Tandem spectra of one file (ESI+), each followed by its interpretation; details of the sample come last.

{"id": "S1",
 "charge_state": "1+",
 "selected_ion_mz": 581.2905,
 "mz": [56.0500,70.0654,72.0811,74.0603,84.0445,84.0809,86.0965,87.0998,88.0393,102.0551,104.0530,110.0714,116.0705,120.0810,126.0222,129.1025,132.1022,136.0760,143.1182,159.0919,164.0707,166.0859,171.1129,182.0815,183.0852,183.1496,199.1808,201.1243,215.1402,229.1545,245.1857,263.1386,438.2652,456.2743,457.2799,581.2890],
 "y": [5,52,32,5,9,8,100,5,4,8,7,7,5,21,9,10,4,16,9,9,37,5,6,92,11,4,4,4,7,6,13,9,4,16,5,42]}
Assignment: Fragments with one fitting formula: 120.0810 C8H10N+, 102.0551 C4H8NO2+, 86.0965 C5H12N+, 84.0809 C5H10N+, 84.0445 C4H6NO+, 74.0603 C3H8NO+, 72.0811 C4H10N+, 70.0654 C4H8N+, 56.0500 C3H6N+. Commonly read as 120.0810 (phenylalanine immonium), 86.0965 (leucine or isoleucine immonium), 70.0654 (proline immonium), though other structures fit. Candidate ion formulas, none certain: C25H45N2O13+, score 0.08. RT = 2.7 min

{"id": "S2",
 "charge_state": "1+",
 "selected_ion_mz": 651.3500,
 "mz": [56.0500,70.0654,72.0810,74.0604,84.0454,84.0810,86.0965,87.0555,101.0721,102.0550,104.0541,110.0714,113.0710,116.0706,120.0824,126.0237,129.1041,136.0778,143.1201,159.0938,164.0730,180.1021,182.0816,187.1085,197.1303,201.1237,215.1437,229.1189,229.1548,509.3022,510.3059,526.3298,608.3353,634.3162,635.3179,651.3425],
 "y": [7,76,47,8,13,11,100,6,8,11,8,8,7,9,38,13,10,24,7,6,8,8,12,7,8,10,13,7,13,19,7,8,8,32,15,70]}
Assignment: Fragments with one fitting formula: 116.0706 C5H10NO2+, 113.0710 C5H9N2O+, 102.0550 C4H8NO2+, 87.0555 C3H7N2O+, 86.0965 C5H12N+, 84.0810 C5H10N+, 84.0454 C4H6NO+, 74.0604 C3H8NO+, 72.0810 C4H10N+, 70.0654 C4H8N+, 56.0500 C3H6N+. Commonly read as 86.0965 (leucine or isoleucine immonium), 70.0654 (proline immonium), though other structures fit. RT = 2.7 min

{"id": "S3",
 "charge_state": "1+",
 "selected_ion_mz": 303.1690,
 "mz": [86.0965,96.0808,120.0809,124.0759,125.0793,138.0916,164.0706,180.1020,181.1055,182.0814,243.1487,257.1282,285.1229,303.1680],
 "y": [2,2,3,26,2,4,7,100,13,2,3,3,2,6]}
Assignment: Ion formula probably C17H23N2O3+. RT = 2.7 min.
Peak formulas, by exact mass: 124.0759 C7H10NO+ loss of C10H13NO2; 164.0706 C9H10NO2+ loss of C8H13NO; 180.1020 C10H14NO2+ loss of C7H9NO; 303.1680 precursor

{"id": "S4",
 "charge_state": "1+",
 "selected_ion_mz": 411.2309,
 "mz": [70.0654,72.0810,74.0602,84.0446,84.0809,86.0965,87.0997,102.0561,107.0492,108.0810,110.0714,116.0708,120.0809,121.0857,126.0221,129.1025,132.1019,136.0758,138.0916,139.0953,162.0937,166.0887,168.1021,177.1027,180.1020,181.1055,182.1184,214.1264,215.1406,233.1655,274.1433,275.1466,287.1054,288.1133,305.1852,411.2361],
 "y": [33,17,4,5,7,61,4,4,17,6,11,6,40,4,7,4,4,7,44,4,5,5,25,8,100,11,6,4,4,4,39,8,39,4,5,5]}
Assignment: Ion formula probably C24H31N2O4+. A better scan would help confirm this. RT = 2.7 min.
Peak formulas, by exact mass: 70.0654 C4H8N+; 72.0810 C4H10N+; 84.0446 C4H6NO+; 84.0809 C5H10N+; 86.0965 C5H12N+; 107.0492 C7H7O+; 108.0810 C7H10N+; 116.0708 C5H10NO2+; 120.0809 C8H10N+; 129.1025 C6H13N2O+; 136.0758 C8H10NO+; 138.0916 C8H12NO+; 168.1021 C9H14NO2+; 177.1027 C10H13N2O+; 180.1020 C10H14NO2+; 182.1184 C10H16NO2+; 215.1406 C10H19N2O3+ loss of C14H12O; 274.1433 C16H20NO3+ loss of C8H11NO; 305.1852 C17H25N2O3+ loss of C7H6O

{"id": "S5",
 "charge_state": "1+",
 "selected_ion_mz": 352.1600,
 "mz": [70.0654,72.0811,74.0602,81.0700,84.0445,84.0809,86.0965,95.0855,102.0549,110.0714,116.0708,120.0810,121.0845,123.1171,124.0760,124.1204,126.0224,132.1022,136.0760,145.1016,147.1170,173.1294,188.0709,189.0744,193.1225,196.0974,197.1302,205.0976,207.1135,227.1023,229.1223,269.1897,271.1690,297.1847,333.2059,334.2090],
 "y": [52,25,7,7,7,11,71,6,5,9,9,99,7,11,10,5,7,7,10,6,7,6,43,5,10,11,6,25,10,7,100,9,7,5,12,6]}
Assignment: Fragments with one fitting formula: 147.1170 C11H15+, 145.1016 C11H13+, 123.1171 C9H15+, 120.0810 C8H10N+, 116.0708 C5H10NO2+, 102.0549 C4H8NO2+, 95.0855 C7H11+, 86.0965 C5H12N+, 84.0809 C5H10N+, 84.0445 C4H6NO+, 81.0700 C6H9+, 74.0602 C3H8NO+, 72.0811 C4H10N+, 70.0654 C4H8N+. Commonly read as 120.0810 (phenylalanine immonium), 86.0965 (leucine or isoleucine immonium), 70.0654 (proline immonium), though other structures fit. RT = 2.7 min

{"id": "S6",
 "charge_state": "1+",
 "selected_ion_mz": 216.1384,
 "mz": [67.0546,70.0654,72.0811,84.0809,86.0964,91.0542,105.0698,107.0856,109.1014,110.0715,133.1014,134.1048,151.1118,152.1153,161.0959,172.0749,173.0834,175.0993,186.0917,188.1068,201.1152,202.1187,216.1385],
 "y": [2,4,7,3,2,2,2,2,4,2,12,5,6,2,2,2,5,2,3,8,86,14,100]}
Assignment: Ion C14H18NO+, likely [M+H]+ of C14H17NO; structure open. RT = 2.8 min.
Possible structures for C14H17NO [M+H]+ (probability): 6-methoxy-4a-methyl-1,2,3,4-tetrahydrocarbazole, COc1ccc2c(c1)C1(C)CCCCC1=N2 (0.06); 7-methoxy-9-methyl-1,2,3,4-tetrahydrocarbazole, COc1ccc2c3c(n(C)c2c1)CCCC3 (0.05); 8-methoxy-5-methyl-2,3,4,9-tetrahydro-1H-carbazole, COc1ccc(C)c2c3c([nH]c12)CCCC3 (0.05); COc1cc2c3c(c1)c(C)c(C)n3CCC2 (0.04); 8-methoxy-9-methyl-1,2,3,4-tetrahydrocarbazole, COc1cccc2c3c(n(C)c12)CCCC3 (0.04); other (0.76)
Peak formulas, by exact mass: 70.0654 C4H8N+ loss of C10H10O; 72.0811 C4H10N+ loss of C10H8O; 109.1014 C8H13+ loss of C6H5NO; 133.1014 C10H13+ loss of C4H5NO; 151.1118 C10H15O+ loss of C4H3N; 188.1068 C12H14NO+ loss of C2H4; 201.1152 C13H15NO+•; 216.1385 precursor

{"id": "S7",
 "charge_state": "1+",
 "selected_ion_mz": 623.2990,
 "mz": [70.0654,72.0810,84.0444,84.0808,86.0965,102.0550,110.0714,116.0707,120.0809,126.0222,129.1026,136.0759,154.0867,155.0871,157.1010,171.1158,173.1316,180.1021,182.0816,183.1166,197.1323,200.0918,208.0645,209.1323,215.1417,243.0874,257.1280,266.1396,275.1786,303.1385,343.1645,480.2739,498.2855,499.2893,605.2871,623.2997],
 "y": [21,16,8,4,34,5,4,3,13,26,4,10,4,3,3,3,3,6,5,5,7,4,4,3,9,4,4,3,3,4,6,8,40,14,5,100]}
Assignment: Mass differences fit H2O to 605.2871. Fragments with one fitting formula: 157.1010 C12H13+, 154.0867 C8H12NO2+, 120.0809 C8H10N+, 116.0707 C5H10NO2+, 102.0550 C4H8NO2+, 86.0965 C5H12N+, 84.0808 C5H10N+, 84.0444 C4H6NO+, 72.0810 C4H10N+, 70.0654 C4H8N+. Commonly read as 120.0809 (phenylalanine immonium), 86.0965 (leucine or isoleucine immonium), 84.0444 (glutamate or glutamine fragment), though other structures fit. Candidate ion formulas, none certain: C31H47N2O9S+, score 0.20. RT = 2.8 min

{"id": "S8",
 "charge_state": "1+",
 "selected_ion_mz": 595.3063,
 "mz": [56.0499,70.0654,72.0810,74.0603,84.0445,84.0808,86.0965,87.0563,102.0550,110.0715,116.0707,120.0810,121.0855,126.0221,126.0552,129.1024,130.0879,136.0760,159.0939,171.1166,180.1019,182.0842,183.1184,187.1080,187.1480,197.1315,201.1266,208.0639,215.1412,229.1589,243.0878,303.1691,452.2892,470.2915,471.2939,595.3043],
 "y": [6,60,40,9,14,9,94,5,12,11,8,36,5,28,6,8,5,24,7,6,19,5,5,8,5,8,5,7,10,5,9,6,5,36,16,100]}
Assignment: Fragments with one fitting formula: 171.1166 C13H15+, 120.0810 C8H10N+, 116.0707 C5H10NO2+, 102.0550 C4H8NO2+, 87.0563 C3H7N2O+, 86.0965 C5H12N+, 84.0808 C5H10N+, 84.0445 C4H6NO+, 74.0603 C3H8NO+, 72.0810 C4H10N+, 70.0654 C4H8N+, 56.0499 C3H6N+. Commonly read as 120.0810 (phenylalanine immonium), 86.0965 (leucine or isoleucine immonium), 84.0445 (glutamate or glutamine fragment), though other structures fit. RT = 2.8 min

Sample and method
Organism or sample type: Mus musculus
MS platform: Q Exactive
Preparation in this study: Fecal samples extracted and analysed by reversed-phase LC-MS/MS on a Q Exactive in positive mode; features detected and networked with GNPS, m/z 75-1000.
Sample: time: age 16 weeks; material: feces; genotype: Ldlr knockout; treatment: air (control); medium: high-fat diet; method: RPLC positive mode Q Exactive; health: healthy
Project: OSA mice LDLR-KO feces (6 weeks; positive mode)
